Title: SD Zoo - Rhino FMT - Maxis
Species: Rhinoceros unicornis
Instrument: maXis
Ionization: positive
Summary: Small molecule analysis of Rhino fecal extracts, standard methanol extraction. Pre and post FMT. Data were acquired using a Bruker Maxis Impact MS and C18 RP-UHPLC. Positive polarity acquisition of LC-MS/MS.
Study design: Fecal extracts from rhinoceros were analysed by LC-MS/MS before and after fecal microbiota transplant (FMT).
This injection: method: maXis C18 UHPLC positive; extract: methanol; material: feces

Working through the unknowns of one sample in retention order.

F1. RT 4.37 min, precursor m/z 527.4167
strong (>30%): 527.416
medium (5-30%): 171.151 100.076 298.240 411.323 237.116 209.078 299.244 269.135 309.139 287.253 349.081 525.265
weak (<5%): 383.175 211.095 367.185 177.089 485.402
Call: Composition C28H55N4O5+; not identified further. This scan alone may not settle the call.

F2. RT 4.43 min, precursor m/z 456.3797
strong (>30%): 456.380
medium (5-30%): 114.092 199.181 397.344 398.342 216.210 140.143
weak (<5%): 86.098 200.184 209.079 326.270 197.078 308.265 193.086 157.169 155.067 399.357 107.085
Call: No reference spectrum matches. Tentative formulas, best first: C25H50N3O4+, score 0.34. Small ions: 140.143 C9H18N+, 114.092 C6H12NO+.

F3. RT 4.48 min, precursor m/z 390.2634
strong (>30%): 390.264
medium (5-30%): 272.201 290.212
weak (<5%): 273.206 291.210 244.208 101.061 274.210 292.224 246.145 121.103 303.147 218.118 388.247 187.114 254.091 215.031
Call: Ion C23H36NO4+, likely [M+H]+ of C23H35NO4; structure open. Confidence 0.79.
Annotated peaks: 101.061 C5H9O2+ | 121.103 C9H13+ | 218.118 C13H16NO2+ (loss of C10H20O2) | 244.208 C17H26N+ (loss of C6H10O4) | 272.201 C18H26NO+ (loss of C5H10O3) | 290.212 C18H28NO2+ (loss of C5H8O2) | 291.210 C22H27+ (loss of CH9NO4) | 390.264 C23H36NO4+ precursor

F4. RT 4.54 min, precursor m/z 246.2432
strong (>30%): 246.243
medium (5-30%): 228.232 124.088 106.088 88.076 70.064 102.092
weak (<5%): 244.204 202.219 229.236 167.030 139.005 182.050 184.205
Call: Composition C14H32NO2+; not identified further. This scan alone may not settle the call.

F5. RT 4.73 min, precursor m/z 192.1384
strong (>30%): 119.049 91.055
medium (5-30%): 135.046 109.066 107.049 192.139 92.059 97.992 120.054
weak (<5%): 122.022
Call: Composition C12H18NO+; not identified further. Likely class: Benzene and substituted derivatives. This scan alone may not settle the call. Confidence 0.98.
Annotated peaks: 91.055 C7H7+ (loss of C5H11NO) | 107.049 C7H7O+ (loss of C5H11N) | 109.066 C7H9O+ (loss of C5H9N) | 119.049 C8H7O+ (loss of C4H11N) | 192.139 C12H18NO+ precursor

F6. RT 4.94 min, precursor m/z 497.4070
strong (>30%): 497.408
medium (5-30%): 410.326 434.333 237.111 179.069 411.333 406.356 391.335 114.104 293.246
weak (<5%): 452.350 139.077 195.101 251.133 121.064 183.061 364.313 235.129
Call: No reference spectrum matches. No confident formula. Precursor loses C2H7N to 452.350.

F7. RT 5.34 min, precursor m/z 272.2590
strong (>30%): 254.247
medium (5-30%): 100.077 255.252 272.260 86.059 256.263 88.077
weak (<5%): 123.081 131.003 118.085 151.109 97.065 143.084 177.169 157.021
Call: Composition C16H34NO2+; not identified further. This scan alone may not settle the call.

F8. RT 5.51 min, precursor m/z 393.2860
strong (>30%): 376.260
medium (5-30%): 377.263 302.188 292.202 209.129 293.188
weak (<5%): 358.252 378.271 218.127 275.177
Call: [M+NH4]+ of C21H33N3O3; best candidate, uncertain: CC(C)(C)C(=O)Nc1cc(NC(=O)C(C)(C)C)cc(NC(=O)C(C)(C)C)c1. Likely class: Benzene and substituted derivatives. Confidence 0.67.
Annotated peaks: 209.129 C11H17N2O2+ (loss of C10H20N2O) | 292.202 C16H26N3O2+ (loss of C5H11NO) | 293.188 C16H25N2O3+ (loss of C5H12N2) | 302.188 C19H26O3+• | 376.260 C21H34N3O3+ (loss of NH3)
Structure candidates for C21H33N3O3 [M+NH4]+, most likely first: CC(C)(C)C(=O)Nc1cc(NC(=O)C(C)(C)C)cc(NC(=O)C(C)(C)C)c1 (67%) | N-[3,5-bis(2-methylbutanoylamino)phenyl]-2-methylbutanamide, CCC(C)C(=O)Nc1cc(NC(=O)C(C)CC)cc(NC(=O)C(C)CC)c1 (5%) | none of these (28%)

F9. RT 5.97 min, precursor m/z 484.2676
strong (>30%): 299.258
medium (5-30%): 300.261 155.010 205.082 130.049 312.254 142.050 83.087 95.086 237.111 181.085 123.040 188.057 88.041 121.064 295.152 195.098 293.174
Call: Tentatively the lipid LPS 15:0 (C21H42NO9P, [M+H]+). This scan alone may not settle the call. Confidence 0.57.
Annotated peaks: 95.086 C7H11+ | 130.049 C5H8NO3+ | 142.050 C6H8NO3+ | 155.010 C3H8O5P+ | 299.258 C18H35O3+ (loss of C3H8NO6P) | 312.254 C18H34NO3+ (loss of C3H9O6P)

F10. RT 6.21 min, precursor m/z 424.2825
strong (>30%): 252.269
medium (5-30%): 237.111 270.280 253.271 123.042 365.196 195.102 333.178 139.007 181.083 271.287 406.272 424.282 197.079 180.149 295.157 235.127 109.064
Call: Ion C20H43NO6P+, likely [M+H]+ of C20H42NO6P; structure open. Likely class: Glycerophospholipids. This scan alone may not settle the call. Confidence 0.84.
Annotated peaks: 109.064 C7H9O+ | 195.102 C11H15O3+ | 252.269 C17H34N+ (loss of C3H9O6P) | 270.280 C17H36NO+ (loss of C3H7O5P) | 406.272 C20H41NO5P+ (loss of H2O) | 424.282 C20H43NO6P+ precursor

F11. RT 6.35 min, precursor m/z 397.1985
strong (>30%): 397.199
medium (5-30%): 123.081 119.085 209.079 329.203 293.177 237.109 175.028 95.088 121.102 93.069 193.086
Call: Best ion formula, uncertain: C22H30NaO5+. Confidence 0.74.
Annotated peaks: 93.069 C7H9+ | 119.085 C9H11+ | 121.102 C9H13+ | 123.081 C8H11O+ | 193.086 C11H13O3+ | 209.079 C9H14NaO4+ (loss of C13H16O) | 293.177 C17H25O4+ (loss of C5H5NaO) | 397.199 C22H30NaO5+ precursor
Structure candidates for C22H30O5 [M+Na]+, most likely first: Guanacastepene A, CC(=O)OC1C(=O)C2=CC3=C(C=O)C(O)CCC3(C)CCC2(C)C1C(C)C (20%) | Penicildione B, CC1CC2C3CCC4=CC(=O)CCC4(C)C34OC4CC2(C)C1(O)C(=O)CO (4%) | none of these (76%)

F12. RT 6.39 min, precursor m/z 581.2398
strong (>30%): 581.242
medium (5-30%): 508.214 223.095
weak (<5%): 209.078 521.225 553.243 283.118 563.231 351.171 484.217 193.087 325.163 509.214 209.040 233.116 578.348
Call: Best ion formula, uncertain: C33H33N4O6+. Likely class: Tetrapyrroles and derivatives. Confidence 0.80.
Annotated peaks: 193.087 C11H13O3+ | 209.078 C6H13N2O6+ | 223.095 C10H13N3O3+• | 233.116 C12H15N3O2+• | 283.118 C14H19O6+ | 325.163 C15H23N3O5+• | 351.171 C21H23N2O3+ | 508.214 C32H30NO5+ (loss of CH3N3O) | 563.231 C33H31N4O5+ (loss of H2O) | 581.242 C33H33N4O6+ precursor
Structure candidates for C33H32N4O6 [M+H]+, most likely first: CCC1=C(C)c2cc3nc(cc4[nH]c(c5c6[nH]c(cc1n2)c(C)c6C(=O)OC5=O)C(CCC(=O)O)C4C)C(C)=C3C(C)=O (14%) | CCC1=C(C)c2cc3nc(cc4[nH]c(c5c6[nH]c(cc1n2)c(C)c6OC(=O)C5=O)C(CCC(=O)O)C4C)C(C)=C3C1CO1 (in silico) (9%) | C=CC1=C(C)c2nc1cc1nc(cc3[nH]c(cc4[nH]c(c(C)c4CCC(=O)O)c2C(=O)O)c(C(=O)O)c3C)C(CC)=C1C (4%) | none of these (73%)

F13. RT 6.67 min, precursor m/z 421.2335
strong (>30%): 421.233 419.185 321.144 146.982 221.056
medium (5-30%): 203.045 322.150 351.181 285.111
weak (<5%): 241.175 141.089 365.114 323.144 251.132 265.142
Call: Ion C18H39NaO7P+, likely [M+Na]+ of C18H39O7P; structure open. Likely class: Organic phosphoric acids and derivatives. Confidence 0.95.
Annotated peaks: 141.089 C6H14NaO2+ | 146.982 C2H5NaO4P+ | 203.045 C6H13NaO4P+ | 221.056 C6H15NaO5P+ | 285.111 C10H22O7P+ (loss of C8H17Na) | 321.144 C12H27NaO6P+ (loss of C6H12O) | 421.233 C18H39NaO7P+ precursor
Structure candidates for C18H39O7P [M+Na]+, most likely first: Tri(butoxyethyl)phosphate, CCCCOCCOP(=O)(OCCOCCCC)OCCOCCCC (16%) | none of these (84%)

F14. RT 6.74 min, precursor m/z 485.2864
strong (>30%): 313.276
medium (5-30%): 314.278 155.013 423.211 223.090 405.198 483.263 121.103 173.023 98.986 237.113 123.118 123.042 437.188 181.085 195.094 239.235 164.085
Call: Tentatively the lipid LPG 16:0 (C22H45O9P, [M+H]+). This scan alone may not settle the call. Confidence 0.69.
Annotated peaks: 123.118 C9H15+ | 313.276 C19H37O3+ (loss of C3H9O6P)

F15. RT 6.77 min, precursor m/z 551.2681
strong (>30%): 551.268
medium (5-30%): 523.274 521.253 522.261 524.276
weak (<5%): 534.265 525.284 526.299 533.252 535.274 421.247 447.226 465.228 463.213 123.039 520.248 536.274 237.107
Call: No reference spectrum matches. No confident formula. Precursor loses CO to 523.274.

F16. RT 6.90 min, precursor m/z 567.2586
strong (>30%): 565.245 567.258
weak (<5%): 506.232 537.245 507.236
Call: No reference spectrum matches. Tentative formulas, best first: C31H36N4NaO5+, score 0.15.

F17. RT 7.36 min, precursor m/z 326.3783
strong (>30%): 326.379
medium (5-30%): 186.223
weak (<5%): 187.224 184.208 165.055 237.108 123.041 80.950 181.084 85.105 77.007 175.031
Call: [M]+ of C22H48N; a weak lead is Didecyl-dimethylammonium, CCCCCCCCCC[N+](C)(C)CCCCCCCCCC or something close to it. Likely class: Organonitrogen compounds. This scan alone may not settle the call. Confidence 0.58.
Annotated peaks: 186.223 C12H28N+ (loss of C10H20) | 326.379 C22H48N+ precursor
Structure candidates for C22H48N [M]+, most likely first: Didecyl-dimethylammonium, CCCCCCCCCC[N+](C)(C)CCCCCCCCCC (58%) | decyl-dimethyl-(8-methylnonyl)azanium, CCCCCCCCCC[N+](C)(C)CCCCCCCC(C)C (4%) | none of these (38%)

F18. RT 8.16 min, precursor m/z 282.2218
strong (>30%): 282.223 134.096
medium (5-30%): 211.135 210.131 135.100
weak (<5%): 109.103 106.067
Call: Ion C20H28N+, likely [M+H]+ of C20H27N; structure open. Likely class: Benzene and substituted derivatives. This scan alone may not settle the call. Confidence 0.92.
Annotated peaks: 134.096 C9H12N+ (loss of C11H16) | 282.223 C20H28N+ precursor
Structure candidates for C20H27N [M+H]+, most likely first: N-phenyl-4-(2,4,4-trimethylpentan-2-yl)aniline, CC(C)(C)CC(C)(C)c1ccc(Nc2ccccc2)cc1 (29%) | DBDPA, CC(C)(C)c1ccc(Nc2ccc(C(C)(C)C)cc2)cc1 (3%) | none of these (68%)

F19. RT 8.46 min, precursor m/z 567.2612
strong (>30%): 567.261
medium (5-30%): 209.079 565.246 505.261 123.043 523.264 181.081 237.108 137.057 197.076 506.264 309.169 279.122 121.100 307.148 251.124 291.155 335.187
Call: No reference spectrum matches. No confident formula.

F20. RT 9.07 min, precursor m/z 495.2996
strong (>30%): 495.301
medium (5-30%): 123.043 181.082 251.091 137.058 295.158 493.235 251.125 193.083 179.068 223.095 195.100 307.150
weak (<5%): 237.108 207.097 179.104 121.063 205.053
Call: Best ion formula, uncertain: C29H45NaO3P+. This ion alone may not settle the call.

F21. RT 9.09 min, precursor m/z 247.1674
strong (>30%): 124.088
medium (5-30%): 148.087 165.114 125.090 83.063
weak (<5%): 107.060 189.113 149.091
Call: Best ion formula, uncertain: C12H19N6+. Confidence 0.74.
Annotated peaks: 124.088 C6H10N3+ (loss of C6H9N3) | 148.087 C8H10N3+ (loss of C4H9N3) | 165.114 C8H13N4+ (loss of C4H6N2)

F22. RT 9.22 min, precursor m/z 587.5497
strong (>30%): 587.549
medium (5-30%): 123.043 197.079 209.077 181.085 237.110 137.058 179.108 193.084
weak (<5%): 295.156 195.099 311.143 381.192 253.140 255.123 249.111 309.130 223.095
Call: Best ion formula, uncertain: C36H72N2NaO2+. This ion alone may not settle the call.

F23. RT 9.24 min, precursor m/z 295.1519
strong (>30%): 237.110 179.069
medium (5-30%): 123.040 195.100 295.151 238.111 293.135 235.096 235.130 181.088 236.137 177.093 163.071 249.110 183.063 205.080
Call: Best ion formula, uncertain: C14H24NaO5+. Confidence 0.80.
Annotated peaks: 179.069 C8H12NaO3+ (loss of C6H12O2) | 183.063 C7H12NaO4+ (loss of C7H12O) | 195.100 C9H16NaO3+ (loss of C5H8O2) | 235.096 C11H16NaO4+ (loss of C3H8O) | 235.130 C12H20NaO3+ (loss of C2H4O2) | 249.110 C12H18NaO4+ (loss of C2H6O) | 295.151 C14H24NaO5+ precursor
Structure candidates for C14H24O5 [M+Na]+, most likely first: 1,2-bis[(4S)-2,2-dimethyl-1,3-dioxolan-4-yl]but-3-en-2-ol, C=CC(O)(CC1COC(C)(C)O1)C1COC(C)(C)O1 (16%) | none of these (84%)

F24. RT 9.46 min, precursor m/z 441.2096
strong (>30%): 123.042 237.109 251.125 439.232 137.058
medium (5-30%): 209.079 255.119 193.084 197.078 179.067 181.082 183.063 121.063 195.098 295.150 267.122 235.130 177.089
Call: Ion C20H34NaO9+, likely [M+Na]+ of C20H34O9; structure open. This scan alone may not settle the call. Confidence 0.80.
Annotated peaks: 121.063 C6H10NaO+ | 137.058 C6H10NaO2+ | 177.089 C9H14NaO2+ | 179.067 C8H12NaO3+ | 183.063 C7H12NaO4+ | 193.084 C9H14NaO3+ | 197.078 C8H14NaO4+ | 209.079 C9H14NaO4+ | 235.130 C12H20NaO3+ | 251.125 C12H20NaO4+ (loss of C8H14O5) | 267.122 C12H20NaO5+ (loss of C8H14O4)

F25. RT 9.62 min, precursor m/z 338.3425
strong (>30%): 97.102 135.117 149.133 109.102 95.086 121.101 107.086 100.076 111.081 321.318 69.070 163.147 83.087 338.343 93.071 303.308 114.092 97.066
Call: Ion C22H44NO+, likely [M+H]+ of C22H43NO; structure open. Likely class: Fatty Acyls. Confidence 0.95.
Annotated peaks: 69.070 C5H9+ | 93.071 C7H9+ | 95.086 C7H11+ | 97.066 C6H9O+ | 97.102 C7H13+ | 100.076 C5H10NO+ | 107.086 C8H11+ | 109.102 C8H13+ | 111.081 C7H11O+ | 114.092 C6H12NO+ | 121.101 C9H13+ | 135.117 C10H15+ | 149.133 C11H17+ (loss of C11H27NO) | 321.318 C22H41O+ (loss of NH3) | 338.343 C22H44NO+ precursor
